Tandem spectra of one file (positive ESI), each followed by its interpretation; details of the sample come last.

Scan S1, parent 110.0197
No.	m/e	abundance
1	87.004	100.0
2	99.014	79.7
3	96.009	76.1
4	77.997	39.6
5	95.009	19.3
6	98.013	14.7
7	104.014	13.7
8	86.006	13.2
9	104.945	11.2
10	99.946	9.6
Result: Reads as magnesium adduct ion (MgC2H7O2Na+). Estimated probability 0.81. RT = 1.3 min

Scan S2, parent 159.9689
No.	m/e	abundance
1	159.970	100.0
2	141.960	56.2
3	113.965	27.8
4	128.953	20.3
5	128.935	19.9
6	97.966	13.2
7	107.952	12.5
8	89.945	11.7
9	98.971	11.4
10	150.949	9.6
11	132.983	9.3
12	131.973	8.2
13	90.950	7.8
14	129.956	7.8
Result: Precursor loses CO to 131.973. Tentative composition C4H2NO4S+. This spectrum alone may not be enough to confirm it. RT = 1.1 min

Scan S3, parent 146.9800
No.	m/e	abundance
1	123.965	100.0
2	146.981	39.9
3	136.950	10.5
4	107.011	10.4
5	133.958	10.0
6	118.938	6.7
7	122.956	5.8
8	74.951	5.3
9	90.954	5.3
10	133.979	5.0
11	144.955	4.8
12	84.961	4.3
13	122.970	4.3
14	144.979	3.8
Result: Reads as inorganic or metal-containing ion. This scan alone may not settle the call. Estimated probability 0.78. RT = 1.0 min

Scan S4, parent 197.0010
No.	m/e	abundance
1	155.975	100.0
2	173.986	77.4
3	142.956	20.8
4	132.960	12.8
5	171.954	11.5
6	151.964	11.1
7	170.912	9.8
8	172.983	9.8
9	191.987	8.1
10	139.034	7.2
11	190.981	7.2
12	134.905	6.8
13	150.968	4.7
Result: Reads as inorganic or metal-containing ion. Estimated probability 0.80. RT = 1.3 min

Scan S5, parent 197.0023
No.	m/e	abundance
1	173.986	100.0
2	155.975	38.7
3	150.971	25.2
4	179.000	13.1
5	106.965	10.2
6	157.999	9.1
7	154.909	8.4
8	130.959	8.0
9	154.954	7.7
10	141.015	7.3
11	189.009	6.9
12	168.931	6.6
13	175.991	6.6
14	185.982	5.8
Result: Reads as inorganic or metal-containing ion. Estimated probability 0.80. RT = 1.9 min

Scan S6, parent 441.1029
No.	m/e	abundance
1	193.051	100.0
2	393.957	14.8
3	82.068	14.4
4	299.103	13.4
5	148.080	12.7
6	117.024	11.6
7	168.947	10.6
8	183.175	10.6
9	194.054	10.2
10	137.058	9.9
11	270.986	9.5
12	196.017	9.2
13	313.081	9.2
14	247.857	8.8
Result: Composition C19H21O12+; not identified further. This scan alone may not settle the call. RT = 2.0 min

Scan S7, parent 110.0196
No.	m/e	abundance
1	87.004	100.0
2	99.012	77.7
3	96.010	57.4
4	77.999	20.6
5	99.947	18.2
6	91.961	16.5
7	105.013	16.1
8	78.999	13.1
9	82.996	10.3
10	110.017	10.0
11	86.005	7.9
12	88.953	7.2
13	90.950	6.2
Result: Reads as magnesium adduct ion (MgC2H7O2Na+). Estimated probability 0.81. RT = 2.5 min

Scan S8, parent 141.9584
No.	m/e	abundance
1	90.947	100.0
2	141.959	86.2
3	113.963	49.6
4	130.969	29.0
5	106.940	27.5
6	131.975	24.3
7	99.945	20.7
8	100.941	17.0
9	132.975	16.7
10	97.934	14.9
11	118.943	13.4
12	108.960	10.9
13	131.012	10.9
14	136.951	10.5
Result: Reads as inorganic or metal-containing ion. Estimated probability 0.80. RT = 0.9 min

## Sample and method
Species: Citrus sinensis
Instrument: maXis 4G
Material: leaf
Extract: ethanol
Strain: Valencia orange
Title: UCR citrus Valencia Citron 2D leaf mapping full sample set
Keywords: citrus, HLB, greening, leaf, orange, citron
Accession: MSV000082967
